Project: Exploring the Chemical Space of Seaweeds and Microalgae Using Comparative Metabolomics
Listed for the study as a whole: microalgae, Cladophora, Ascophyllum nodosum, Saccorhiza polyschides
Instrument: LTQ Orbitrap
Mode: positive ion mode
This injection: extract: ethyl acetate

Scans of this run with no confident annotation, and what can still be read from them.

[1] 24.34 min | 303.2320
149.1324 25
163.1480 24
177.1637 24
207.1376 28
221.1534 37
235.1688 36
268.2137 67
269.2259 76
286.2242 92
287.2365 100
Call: Ion formula C20H31O2+; adduct and structure open.

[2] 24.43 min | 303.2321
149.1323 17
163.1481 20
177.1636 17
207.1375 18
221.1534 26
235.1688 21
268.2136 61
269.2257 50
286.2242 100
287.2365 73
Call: Ion formula C20H31O2+; adduct and structure open.

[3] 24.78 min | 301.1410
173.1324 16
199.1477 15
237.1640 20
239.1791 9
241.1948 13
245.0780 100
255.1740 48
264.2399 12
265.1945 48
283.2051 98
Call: Best ion formula, uncertain: C16H22NaO4+. Much of the strong signal is not assigned to this ion.
